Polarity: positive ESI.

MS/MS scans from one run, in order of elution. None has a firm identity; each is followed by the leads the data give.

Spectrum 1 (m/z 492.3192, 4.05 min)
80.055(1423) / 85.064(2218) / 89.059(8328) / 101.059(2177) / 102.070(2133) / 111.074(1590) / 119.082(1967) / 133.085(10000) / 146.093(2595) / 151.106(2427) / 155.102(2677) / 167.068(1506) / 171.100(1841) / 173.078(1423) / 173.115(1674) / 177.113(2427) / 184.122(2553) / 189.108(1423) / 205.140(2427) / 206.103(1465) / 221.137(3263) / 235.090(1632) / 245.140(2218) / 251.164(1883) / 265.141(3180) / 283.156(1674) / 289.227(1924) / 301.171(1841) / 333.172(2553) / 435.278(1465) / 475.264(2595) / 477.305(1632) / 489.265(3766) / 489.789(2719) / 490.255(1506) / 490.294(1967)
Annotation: By mass alone: 119.082 C4H11N2O2+, 89.059 C4H9O2+.

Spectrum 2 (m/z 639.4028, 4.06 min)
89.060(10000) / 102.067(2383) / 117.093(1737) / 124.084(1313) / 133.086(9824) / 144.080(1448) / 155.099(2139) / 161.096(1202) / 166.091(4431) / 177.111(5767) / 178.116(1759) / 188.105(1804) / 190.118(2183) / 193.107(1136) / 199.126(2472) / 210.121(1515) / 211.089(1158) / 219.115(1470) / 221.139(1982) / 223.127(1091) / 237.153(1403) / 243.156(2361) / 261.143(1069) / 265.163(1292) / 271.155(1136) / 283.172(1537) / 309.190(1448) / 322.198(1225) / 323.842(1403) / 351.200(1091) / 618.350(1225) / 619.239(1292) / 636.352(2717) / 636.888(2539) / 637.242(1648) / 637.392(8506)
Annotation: Tentative composition C35H60O8P+.

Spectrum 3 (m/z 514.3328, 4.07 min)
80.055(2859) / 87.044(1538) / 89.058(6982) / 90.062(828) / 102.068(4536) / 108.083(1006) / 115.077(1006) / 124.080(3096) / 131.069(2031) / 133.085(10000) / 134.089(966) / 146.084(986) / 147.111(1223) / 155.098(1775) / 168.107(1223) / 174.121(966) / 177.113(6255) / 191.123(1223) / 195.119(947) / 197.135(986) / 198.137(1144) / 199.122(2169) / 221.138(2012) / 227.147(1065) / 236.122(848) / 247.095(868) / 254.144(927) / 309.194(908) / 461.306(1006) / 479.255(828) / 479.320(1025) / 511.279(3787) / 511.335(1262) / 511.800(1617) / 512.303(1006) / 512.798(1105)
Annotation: By mass alone: 87.044 C4H7O2+.
